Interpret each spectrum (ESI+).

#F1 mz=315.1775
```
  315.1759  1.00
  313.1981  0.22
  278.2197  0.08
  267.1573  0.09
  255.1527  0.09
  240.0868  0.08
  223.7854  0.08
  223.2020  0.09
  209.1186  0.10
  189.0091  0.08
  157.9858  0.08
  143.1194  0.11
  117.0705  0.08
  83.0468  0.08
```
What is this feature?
By mass alone: 117.0705 C9H9+. Elutes at 2.8 min.

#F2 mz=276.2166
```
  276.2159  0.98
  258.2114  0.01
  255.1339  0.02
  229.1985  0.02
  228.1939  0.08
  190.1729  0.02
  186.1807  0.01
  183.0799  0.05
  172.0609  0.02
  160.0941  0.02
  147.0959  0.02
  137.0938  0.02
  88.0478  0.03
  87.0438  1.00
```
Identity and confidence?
By mass alone: 87.0438 C4H7O2+. Ranked ion formulas (unconfirmed): C14H30NO4+ (score 0.10, explains 30%). Elutes at 2.8 min.

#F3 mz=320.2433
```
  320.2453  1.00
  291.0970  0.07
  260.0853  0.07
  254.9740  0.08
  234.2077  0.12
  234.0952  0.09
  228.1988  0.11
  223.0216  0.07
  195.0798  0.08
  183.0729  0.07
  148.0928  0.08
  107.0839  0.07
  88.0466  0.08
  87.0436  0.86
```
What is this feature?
By mass alone: 87.0436 C4H7O2+. Elutes at 2.8 min.

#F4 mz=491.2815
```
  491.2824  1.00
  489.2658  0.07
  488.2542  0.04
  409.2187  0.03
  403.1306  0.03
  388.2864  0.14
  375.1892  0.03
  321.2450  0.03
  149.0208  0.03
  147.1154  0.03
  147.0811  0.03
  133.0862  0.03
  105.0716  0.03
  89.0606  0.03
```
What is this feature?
By mass alone: 133.0862 C6H13O3+. Commonly read as 133.0862 (polyethylene glycol unit), though other structures fit. Elutes at 2.9 min.

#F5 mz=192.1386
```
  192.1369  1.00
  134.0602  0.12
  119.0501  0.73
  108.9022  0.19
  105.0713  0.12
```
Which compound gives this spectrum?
Tentative composition C12H18NO+. Elutes at 2.9 min.

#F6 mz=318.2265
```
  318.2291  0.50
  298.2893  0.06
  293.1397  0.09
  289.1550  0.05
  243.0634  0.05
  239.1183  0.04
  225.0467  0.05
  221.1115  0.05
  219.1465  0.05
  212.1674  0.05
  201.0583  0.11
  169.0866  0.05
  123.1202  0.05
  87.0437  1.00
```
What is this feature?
By mass alone: 87.0437 C4H7O2+. Elutes at 3.0 min.

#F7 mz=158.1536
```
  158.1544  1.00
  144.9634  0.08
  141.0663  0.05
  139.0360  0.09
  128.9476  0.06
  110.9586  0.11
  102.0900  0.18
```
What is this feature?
Tentative composition C9H20NO+. This scan alone may not settle the call. Elutes at 3.0 min.

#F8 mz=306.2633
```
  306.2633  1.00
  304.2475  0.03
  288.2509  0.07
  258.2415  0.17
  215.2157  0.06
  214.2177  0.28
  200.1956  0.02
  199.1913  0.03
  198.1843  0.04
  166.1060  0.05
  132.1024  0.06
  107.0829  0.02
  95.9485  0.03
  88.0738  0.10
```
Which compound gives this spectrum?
Tentative composition C16H36NO4+. Elutes at 3.1 min.

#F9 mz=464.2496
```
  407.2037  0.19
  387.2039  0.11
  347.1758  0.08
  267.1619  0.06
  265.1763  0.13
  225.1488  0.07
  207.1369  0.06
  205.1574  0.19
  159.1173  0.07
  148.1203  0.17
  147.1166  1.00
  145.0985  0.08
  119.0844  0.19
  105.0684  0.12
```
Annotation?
By mass alone: 159.1173 C12H15+, 147.1166 C11H15+, 119.0844 C9H11+. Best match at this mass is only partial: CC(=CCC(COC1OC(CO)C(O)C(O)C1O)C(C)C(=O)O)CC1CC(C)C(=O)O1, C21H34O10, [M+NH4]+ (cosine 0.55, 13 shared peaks). Elutes at 3.2 min.

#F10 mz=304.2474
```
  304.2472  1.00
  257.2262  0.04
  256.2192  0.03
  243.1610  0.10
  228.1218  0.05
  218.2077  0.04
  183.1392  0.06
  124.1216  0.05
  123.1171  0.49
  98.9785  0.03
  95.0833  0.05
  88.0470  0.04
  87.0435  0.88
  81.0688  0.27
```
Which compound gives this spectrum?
By mass alone: 87.0435 C4H7O2+, 81.0688 C6H9+. Ranked ion formulas (unconfirmed): C16H34NO4+ (score 0.45, explains 42%). Elutes at 3.3 min.

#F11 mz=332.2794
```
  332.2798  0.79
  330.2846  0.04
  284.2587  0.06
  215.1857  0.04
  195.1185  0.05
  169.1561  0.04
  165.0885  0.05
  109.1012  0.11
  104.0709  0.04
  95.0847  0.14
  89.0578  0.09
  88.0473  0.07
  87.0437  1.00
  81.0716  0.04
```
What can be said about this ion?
Tentative composition C18H38NO4+. (p = 0.89). Elutes at 4.0 min.
Peak assignments: 87.0437 C4H7O2+; 95.0847 C7H11+; 104.0709 C4H10NO2+; 109.1012 C8H13+; 284.2587 C17H34NO2+ (loss of CH4O2); 332.2798 C18H38NO4+ (precursor)

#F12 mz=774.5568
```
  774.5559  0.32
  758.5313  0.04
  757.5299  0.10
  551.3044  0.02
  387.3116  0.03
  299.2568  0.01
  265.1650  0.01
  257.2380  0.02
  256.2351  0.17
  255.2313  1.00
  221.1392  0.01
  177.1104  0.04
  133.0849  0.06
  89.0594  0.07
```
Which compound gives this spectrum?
Likely CCCCCCCCCCCCCC(=O)OCCOCCOCCOCCOCCOCCOCCOCCOCCOCCOCCOCCO or a close isomer (C38H76O14, [M+NH4]+). (p = 0.70). Elutes at 4.7 min.
Peak assignments: 89.0594 C4H9O2+; 133.0849 C6H13O3+; 255.2313 C16H31O2+; 757.5299 C38H77O14+ (loss of NH3); 774.5559 C38H80NO14+ (precursor)
Structure candidates for C38H76O14 [M+NH4]+, most likely first: CCCCCCCCCCCCCC(=O)OCCOCCOCCOCCOCCOCCOCCOCCOCCOCCOCCOCCO, p=0.70; not listed, p=0.30

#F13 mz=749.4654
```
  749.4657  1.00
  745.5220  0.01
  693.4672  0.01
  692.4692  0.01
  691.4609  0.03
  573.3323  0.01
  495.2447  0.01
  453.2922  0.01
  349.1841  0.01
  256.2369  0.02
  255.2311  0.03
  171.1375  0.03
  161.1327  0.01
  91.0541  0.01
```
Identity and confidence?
By mass alone: 161.1327 C12H17+, 91.0541 C7H7+. Commonly read as 91.0541 (benzyl or tropylium), though other structures fit. Elutes at 4.8 min.

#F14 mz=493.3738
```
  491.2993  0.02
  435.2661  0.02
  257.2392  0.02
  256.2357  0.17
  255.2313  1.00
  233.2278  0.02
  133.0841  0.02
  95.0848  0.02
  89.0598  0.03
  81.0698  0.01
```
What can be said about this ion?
[M+H]+ of C26H52O8; a weak lead is CCCCCCCCCCCCCC(=O)OCCOCCOCCOCCOCCOCCO or something close to it. (p = 0.68). Elutes at 5.1 min.
Peak assignments: 255.2313 C16H31O2+
Structure candidates for C26H52O8 [M+H]+, most likely first: CCCCCCCCCCCCCC(=O)OCCOCCOCCOCCOCCOCCO, p=0.68; not listed, p=0.32

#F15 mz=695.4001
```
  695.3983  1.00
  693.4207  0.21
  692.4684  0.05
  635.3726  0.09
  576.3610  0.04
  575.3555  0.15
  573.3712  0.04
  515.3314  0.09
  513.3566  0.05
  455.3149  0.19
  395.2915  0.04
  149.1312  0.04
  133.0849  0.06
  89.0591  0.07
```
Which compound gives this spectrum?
By mass alone: 89.0591 C4H9O2+. Commonly read as 89.0591 (polyethylene glycol unit), though other structures fit. Elutes at 5.1 min.

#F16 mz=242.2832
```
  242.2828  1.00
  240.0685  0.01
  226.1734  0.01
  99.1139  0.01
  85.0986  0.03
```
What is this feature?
The ion is C16H36N+. Elutes at 5.5 min.

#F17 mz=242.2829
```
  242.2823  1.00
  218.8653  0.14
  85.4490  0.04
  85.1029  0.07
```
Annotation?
Tentative composition C16H36N+. This scan alone may not settle the call. Elutes at 7.0 min.

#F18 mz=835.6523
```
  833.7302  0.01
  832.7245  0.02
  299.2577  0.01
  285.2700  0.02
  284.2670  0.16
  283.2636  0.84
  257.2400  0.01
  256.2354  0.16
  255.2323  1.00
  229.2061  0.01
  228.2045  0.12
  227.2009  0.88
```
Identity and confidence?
[M+H]+ of C46H90O12; a weak lead is CCCCCCCCCCCCCCCC(=O)OCCOCCOCCOCCOCCOCCOCCOCCOCCOC(=O)CCCCCCCCCCC or something close to it. This ion alone may not settle the call. (p = 0.51). Elutes at 8.2 min.
Peak assignments: 227.2009 C14H27O2+; 255.2323 C16H31O2+; 283.2636 C18H35O2+

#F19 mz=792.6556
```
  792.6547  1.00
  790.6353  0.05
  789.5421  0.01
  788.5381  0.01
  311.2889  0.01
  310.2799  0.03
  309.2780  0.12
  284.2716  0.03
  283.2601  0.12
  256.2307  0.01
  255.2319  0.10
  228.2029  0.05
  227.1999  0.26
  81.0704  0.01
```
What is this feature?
Tentative composition C44H90NO10+. (p = 0.59). Elutes at 8.5 min.
Peak assignments: 227.1999 C14H27O2+; 255.2319 C16H31O2+; 309.2780 C20H37O2+; 792.6547 C44H90NO10+ (precursor)
Structure candidates for C44H86O10 [M+NH4]+, most likely first: CCCCCCCCCCCCCCCCCC(=O)OCCOCCOCCOCCOCCOCCOCCOC(=O)CCCCCCCCCCC, p=0.44; not listed, p=0.56

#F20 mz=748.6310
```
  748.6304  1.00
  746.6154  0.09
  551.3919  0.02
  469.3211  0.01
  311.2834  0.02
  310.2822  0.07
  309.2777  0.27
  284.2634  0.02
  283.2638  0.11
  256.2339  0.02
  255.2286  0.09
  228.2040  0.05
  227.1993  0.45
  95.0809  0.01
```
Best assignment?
Likely CCCCCCCCCCCCCCCCCC(=O)OCCOCCOCCOCCOCCOCCOC(=O)CCCCCCCCCCC or a close isomer (C42H82O9, [M+NH4]+). (p = 0.71). Elutes at 8.6 min.
Peak assignments: 227.1993 C14H27O2+; 283.2638 C18H35O2+; 309.2777 C20H37O2+; 748.6304 C42H86NO9+ (precursor)

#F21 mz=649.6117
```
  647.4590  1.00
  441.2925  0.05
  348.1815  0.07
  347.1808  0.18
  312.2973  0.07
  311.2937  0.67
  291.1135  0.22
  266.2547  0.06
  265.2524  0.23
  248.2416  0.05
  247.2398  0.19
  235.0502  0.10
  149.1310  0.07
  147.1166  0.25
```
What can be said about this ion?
Tentative composition C42H81O4+. Elutes at 8.7 min.

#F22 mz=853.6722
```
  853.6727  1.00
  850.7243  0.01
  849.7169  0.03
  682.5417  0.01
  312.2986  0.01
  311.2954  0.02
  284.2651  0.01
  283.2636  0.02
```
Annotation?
The ion is C48H94NaO10+. This ion alone may not settle the call. Elutes at 9.9 min.

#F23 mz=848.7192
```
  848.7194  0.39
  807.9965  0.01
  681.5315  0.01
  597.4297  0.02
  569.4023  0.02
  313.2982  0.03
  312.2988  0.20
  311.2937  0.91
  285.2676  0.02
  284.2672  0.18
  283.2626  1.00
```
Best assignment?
[M+NH4]+ of C48H94O10; a weak lead is CCCCCCCCCCCCCCCCCC(=O)OCCOCCOCCOCCOCCOCCOCCOC(=O)CCCCCCCCCCCCCCC or something close to it. Likely class: Glycerolipids. (p = 0.53). Elutes at 10.0 min.
Peak assignments: 283.2626 C18H35O2+; 311.2937 C20H39O2+; 848.7194 C48H98NO10+ (precursor)
Structure candidates for C48H94O10 [M+NH4]+, most likely first: CCCCCCCCCCCCCCCCCC(=O)OCCOCCOCCOCCOCCOCCOCCOC(=O)CCCCCCCCCCCCCCC, p=0.44; not listed, p=0.56

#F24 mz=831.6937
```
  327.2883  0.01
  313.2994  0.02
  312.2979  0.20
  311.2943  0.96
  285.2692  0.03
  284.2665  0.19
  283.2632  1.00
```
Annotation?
Tentative composition C48H95O10+. This ion alone may not settle the call. (p = 0.78). Elutes at 10.0 min.
Peak assignments: 283.2632 C18H35O2+; 311.2943 C20H39O2+

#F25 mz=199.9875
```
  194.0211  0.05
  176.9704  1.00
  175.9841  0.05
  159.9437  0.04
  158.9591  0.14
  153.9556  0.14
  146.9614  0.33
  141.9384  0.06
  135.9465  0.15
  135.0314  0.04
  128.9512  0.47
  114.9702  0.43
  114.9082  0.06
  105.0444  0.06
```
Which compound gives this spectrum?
Likely inorganic or metal-containing ion. (p = 0.80). Elutes at 11.3 min.

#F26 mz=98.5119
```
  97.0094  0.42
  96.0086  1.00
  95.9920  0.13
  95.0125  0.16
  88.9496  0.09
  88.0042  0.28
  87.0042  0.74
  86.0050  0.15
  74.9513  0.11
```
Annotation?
Unknown. Elutes at 12.6 min.

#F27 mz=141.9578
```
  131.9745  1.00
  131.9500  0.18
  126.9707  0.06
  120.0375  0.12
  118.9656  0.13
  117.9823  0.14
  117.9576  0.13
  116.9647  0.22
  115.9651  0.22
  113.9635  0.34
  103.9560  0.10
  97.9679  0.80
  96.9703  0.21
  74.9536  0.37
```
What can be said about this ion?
Likely inorganic or metal-containing ion. This scan alone may not settle the call. (p = 0.78). Elutes at 12.6 min.

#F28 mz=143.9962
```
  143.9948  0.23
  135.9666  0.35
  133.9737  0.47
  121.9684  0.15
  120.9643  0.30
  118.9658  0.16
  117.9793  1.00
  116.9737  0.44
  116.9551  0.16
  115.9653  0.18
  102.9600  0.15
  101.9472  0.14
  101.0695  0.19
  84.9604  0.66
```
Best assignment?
Likely inorganic or metal-containing ion. (p = 0.80). Elutes at 12.8 min.

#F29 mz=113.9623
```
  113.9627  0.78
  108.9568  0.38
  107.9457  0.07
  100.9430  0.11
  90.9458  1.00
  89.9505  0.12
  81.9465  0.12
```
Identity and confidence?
Likely inorganic or metal-containing ion. (p = 0.80). Elutes at 13.0 min.

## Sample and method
Species: Homo sapiens
Acquired on: maXis
Extract: 90% ethanol-water
Material: feces (swab extract)
Dataset: AMG Veg 500 09222016
Tags: fecal, American Gut, plant eaters
